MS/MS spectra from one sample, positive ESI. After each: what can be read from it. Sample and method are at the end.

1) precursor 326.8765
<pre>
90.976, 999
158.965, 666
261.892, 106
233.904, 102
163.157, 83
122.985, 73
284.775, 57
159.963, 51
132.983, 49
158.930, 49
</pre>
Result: Likely inorganic or metal-containing ion. Eluted at 9.2 min.

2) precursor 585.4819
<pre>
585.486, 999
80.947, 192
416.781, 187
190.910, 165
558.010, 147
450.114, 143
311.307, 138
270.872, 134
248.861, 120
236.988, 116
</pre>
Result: Tentative composition C36H66NaO4+. This scan alone may not settle the call. Some main peaks are unassigned, so the spectrum may be mixed. Eluted at 9.2 min.

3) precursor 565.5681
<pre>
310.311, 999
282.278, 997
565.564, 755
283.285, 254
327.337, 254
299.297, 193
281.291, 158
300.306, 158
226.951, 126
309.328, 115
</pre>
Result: Tentative composition C36H73N2O2+. Eluted at 8.8 min.
Possible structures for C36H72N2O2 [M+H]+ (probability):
N-[2-(hexadecanoylamino)ethyl]octadecanamide, CCCCCCCCCCCCCCCCCC(=O)NCCNC(=O)CCCCCCCCCCCCCCC 0.20
N-[4-(hexadecanoylamino)butyl]hexadecanamide, CCCCCCCCCCCCCCCC(=O)NCCCCNC(=O)CCCCCCCCCCCCCCC 0.17
none of these 0.63

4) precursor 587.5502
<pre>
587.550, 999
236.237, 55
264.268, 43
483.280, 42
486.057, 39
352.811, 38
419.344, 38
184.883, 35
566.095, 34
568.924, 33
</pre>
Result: Tentative composition C36H72N2NaO2+. Another ion of the same compound would help confirm this. Eluted at 8.8 min.

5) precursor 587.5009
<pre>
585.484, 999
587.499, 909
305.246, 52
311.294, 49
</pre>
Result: Tentative composition C36H68NaO4+. This scan alone may not settle the call. Eluted at 9.4 min.

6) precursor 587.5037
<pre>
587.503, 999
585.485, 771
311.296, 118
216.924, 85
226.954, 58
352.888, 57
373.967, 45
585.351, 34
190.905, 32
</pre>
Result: Tentative composition C38H67O4+. Eluted at 9.4 min.

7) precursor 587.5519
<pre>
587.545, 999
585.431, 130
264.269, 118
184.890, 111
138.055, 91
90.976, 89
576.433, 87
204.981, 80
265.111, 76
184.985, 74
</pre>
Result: Tentative composition C36H72N2NaO2+. Another ion of the same compound would help confirm this. Eluted at 8.8 min.

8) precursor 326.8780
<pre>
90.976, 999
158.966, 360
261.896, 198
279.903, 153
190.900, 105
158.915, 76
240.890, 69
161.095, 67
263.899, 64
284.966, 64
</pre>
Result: Likely inorganic or metal-containing ion. This scan alone may not settle the call. Eluted at 9.3 min.

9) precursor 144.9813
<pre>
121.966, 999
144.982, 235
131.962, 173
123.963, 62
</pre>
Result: Likely inorganic or metal-containing ion. Eluted at 8.7 min.

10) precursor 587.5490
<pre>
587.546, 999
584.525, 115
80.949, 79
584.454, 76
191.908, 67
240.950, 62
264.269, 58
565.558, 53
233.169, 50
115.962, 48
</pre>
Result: Tentative composition C36H72N2NaO2+. Another ion of the same compound would help confirm this. Eluted at 8.8 min.

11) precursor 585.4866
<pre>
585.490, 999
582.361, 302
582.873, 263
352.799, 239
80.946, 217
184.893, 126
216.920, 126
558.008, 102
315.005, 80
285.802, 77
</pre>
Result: Tentative composition C38H65O4+. This scan alone may not settle the call. Some main peaks are unassigned, so the spectrum may be mixed. Eluted at 9.2 min.

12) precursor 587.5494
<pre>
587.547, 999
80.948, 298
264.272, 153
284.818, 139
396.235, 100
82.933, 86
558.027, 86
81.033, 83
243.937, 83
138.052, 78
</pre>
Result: Tentative composition C36H72N2NaO2+. Another ion of the same compound would help confirm this. Eluted at 8.7 min.

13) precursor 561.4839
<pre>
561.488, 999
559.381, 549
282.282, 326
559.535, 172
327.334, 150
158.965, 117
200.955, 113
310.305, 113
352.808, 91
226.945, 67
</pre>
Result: Unknown. Eluted at 9.1 min.

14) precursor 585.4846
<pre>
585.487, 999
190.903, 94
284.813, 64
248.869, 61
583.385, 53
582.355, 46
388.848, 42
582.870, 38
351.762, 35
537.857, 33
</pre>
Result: Tentative composition C38H65O4+. This scan alone may not settle the call. Eluted at 9.3 min.

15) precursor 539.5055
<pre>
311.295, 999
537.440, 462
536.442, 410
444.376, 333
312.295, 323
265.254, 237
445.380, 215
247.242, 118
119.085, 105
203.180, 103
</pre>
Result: Tentative composition C34H67O4+. Some main peaks are unassigned, so the spectrum may be mixed. Eluted at 9.3 min.

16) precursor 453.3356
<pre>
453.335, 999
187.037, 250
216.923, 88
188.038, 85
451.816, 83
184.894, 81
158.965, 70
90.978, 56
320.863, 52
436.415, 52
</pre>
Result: Tentative composition C30H45O3+. This scan alone may not settle the call. Eluted at 9.0 min.

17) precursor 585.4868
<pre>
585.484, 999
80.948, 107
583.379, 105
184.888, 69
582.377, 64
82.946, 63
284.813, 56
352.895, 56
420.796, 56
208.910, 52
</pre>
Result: Tentative composition C38H65O4+. This scan alone may not settle the call. Eluted at 9.2 min.

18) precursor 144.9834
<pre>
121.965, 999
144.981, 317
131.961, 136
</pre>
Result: Tentative composition C5H2N2NaS+. This spectrum alone may not be enough to confirm it. Some main peaks are unassigned, so the spectrum may be mixed. Eluted at 8.9 min.

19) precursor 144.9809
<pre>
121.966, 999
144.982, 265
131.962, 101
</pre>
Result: Likely inorganic or metal-containing ion. This scan alone may not settle the call. Eluted at 8.9 min.

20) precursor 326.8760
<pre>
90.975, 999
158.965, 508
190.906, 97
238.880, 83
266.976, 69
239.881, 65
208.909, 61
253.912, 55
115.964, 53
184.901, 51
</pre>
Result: Likely inorganic or metal-containing ion. Eluted at 9.4 min.

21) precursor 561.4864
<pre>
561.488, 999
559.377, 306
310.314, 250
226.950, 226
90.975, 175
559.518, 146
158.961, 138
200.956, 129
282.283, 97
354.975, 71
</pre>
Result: Tentative composition C34H66NaO4+. Another ion of the same compound would help confirm this. Eluted at 9.1 min.

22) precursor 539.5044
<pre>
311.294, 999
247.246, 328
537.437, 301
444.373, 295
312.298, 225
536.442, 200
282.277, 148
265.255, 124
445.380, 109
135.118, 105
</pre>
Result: Tentative composition C34H67O4+. This scan alone may not settle the call. Some main peaks are unassigned, so the spectrum may be mixed. Eluted at 9.3 min.

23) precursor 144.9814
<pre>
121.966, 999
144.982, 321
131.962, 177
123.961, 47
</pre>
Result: Likely inorganic or metal-containing ion. Eluted at 8.9 min.

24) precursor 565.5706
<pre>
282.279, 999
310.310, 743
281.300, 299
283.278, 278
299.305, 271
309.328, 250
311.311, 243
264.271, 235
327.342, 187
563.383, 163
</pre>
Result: [M+H]+ of C36H72N2O2; a weak lead is N-[2-(hexadecanoylamino)ethyl]octadecanamide, CCCCCCCCCCCCCCCCCC(=O)NCCNC(=O)CCCCCCCCCCCCCCC or something close to it. This scan alone may not settle the call. Eluted at 8.8 min.
Possible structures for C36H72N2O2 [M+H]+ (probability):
N-[2-(hexadecanoylamino)ethyl]octadecanamide, CCCCCCCCCCCCCCCCCC(=O)NCCNC(=O)CCCCCCCCCCCCCCC 0.58
none of these 0.42

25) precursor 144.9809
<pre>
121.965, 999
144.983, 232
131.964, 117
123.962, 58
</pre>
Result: Tentative composition C2H7ClO3P+. This scan alone may not settle the call. Some main peaks are unassigned, so the spectrum may be mixed. Eluted at 8.6 min.

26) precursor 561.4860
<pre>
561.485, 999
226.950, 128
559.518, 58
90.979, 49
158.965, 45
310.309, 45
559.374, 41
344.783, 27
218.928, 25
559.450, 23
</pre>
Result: Tentative composition C34H66NaO4+. Another ion of the same compound would help confirm this. Eluted at 9.2 min.

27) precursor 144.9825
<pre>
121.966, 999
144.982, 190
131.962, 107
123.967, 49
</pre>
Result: Likely inorganic or metal-containing ion. Eluted at 9.3 min.

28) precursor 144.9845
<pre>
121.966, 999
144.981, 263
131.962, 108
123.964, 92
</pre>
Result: Likely inorganic or metal-containing ion. Eluted at 9.4 min.

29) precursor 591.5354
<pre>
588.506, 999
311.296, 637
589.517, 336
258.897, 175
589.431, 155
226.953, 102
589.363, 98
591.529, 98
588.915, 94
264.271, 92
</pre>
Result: Tentative composition C38H71O4+. Eluted at 9.3 min.

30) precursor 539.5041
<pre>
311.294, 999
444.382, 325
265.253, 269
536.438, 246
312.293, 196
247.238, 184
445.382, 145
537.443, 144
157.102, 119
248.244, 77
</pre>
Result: Assigned ions: 311.294 C20H39O2+, 265.253 C18H33O+, 157.102 C12H13+. Tentative composition C34H67O4+. Class: Fatty Acyls. Eluted at 9.3 min.

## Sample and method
Acquired on: impact
Run type: blank
Method: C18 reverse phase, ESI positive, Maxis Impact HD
Dataset: Malawi Legume Study
Repository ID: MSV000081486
